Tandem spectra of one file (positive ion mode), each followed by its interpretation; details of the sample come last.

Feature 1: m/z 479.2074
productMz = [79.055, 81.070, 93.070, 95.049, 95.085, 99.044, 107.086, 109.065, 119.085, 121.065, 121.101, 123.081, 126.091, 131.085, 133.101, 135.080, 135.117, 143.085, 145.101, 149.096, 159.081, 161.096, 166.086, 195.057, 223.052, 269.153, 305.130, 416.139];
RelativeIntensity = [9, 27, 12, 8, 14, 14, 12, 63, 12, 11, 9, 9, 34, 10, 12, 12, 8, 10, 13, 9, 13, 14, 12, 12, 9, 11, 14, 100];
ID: Small ions: 145.101 C11H13+, 135.080 C9H11O+, 126.091 C7H12NO+, 109.065 C7H9O+, 107.086 C8H11+, 99.044 C5H7O2+, 95.085 C7H11+, 81.070 C6H9+. Eluted at 548 s.

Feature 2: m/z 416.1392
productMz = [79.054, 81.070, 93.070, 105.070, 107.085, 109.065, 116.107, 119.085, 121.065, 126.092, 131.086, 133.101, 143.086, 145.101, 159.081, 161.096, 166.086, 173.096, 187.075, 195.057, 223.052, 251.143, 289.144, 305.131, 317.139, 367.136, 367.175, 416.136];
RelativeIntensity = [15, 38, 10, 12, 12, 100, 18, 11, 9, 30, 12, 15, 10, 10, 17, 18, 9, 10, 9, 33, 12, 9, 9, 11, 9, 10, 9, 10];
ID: Fragments: 195.057 C11H12ClO+, 126.092 C7H12NO+, 109.065 C7H9O+, 81.070 C6H9+. Ion formula probably C20H28Cl2NO4+. Eluted at 527 s.

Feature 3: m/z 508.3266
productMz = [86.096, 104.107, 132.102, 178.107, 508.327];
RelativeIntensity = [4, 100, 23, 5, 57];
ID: Peaks explained: 178.107 C7H16NO4+, 132.102 C6H14NO2+, 104.107 C5H14NO+, 86.096 C5H12N+. [M+H]+ of C28H45NO7; probably CCC=CCC=CCC=CCC=CCC=CCC(=O)OCC(O)COC(OCC[N+](C)(C)C)C(=O)[O-] or a near isomer. Eluted at 545 s.
Structure candidates for C28H45NO7 [M+H]+, most likely first: CCC=CCC=CCC=CCC=CCC=CCC(=O)OCC(O)COC(OCC[N+](C)(C)C)C(=O)[O-] 0.71 | something else 0.29

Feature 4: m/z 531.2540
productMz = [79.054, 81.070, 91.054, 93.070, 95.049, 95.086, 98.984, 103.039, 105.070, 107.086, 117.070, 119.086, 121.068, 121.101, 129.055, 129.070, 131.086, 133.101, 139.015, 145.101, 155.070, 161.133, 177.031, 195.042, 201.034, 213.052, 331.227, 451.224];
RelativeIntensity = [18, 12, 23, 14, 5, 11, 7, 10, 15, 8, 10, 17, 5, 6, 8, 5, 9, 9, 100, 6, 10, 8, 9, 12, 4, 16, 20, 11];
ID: Formula candidates: C26H44O7PS+ (100% of fragment height). Small ions: 119.086 C9H11+, 105.070 C8H9+, 103.039 C4H7O3+, 95.086 C7H11+, 93.070 C7H9+, 91.054 C7H7+, 81.070 C6H9+, 79.054 C6H7+. Commonly read as 91.054 (benzyl or tropylium), though other structures fit. Eluted at 551 s.

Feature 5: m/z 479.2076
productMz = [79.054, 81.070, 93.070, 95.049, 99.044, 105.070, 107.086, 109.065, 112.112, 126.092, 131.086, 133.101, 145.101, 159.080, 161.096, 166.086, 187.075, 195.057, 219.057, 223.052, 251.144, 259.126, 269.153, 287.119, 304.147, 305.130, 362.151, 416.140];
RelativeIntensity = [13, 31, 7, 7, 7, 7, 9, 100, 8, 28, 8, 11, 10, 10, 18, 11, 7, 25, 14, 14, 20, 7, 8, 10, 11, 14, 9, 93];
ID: Small ions: 166.086 C9H12NO2+, 145.101 C11H13+, 133.101 C10H13+, 126.092 C7H12NO+, 109.065 C7H9O+, 107.086 C8H11+, 81.070 C6H9+, 79.054 C6H7+. Eluted at 523 s.

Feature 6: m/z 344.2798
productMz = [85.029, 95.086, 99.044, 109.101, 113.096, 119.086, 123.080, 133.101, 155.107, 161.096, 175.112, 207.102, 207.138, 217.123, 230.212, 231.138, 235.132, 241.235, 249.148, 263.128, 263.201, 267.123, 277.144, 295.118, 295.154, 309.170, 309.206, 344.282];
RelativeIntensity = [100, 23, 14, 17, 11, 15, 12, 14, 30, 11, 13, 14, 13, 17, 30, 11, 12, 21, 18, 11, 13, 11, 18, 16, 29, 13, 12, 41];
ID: Assigned ions: 155.107 C9H15O2+, 85.029 C4H5O2+. Ion formula probably C19H38NO4+. Eluted at 528 s.

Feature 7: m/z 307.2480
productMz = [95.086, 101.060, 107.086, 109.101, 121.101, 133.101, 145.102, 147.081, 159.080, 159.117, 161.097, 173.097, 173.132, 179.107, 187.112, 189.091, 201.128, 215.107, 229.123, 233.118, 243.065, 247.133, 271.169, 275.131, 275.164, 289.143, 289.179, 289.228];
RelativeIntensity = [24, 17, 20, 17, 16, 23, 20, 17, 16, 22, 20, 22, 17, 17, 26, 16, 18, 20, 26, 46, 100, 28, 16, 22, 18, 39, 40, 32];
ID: The ion is C16H35O5+. This scan alone may not settle the call. Some main peaks are unassigned, so the spectrum may be mixed. Eluted at 543 s.

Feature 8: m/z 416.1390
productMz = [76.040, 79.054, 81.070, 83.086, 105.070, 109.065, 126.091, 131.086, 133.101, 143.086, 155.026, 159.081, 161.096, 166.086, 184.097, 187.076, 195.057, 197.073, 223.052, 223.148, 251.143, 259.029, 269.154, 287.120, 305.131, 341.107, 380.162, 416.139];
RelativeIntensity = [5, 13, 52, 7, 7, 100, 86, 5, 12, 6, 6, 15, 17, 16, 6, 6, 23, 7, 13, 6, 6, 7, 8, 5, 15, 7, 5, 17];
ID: Assigned ions: 126.091 C7H12NO+, 109.065 C7H9O+, 81.070 C6H9+. Ion formula probably C20H28Cl2NO4+. Eluted at 541 s.

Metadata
Source given for the study: Ocean Environmental Samples
Instrument: Q Exactive
This injection: method: Q Exactive LC-MS
Data set: 220420 PlumesBlooms EnvMetabOrbi
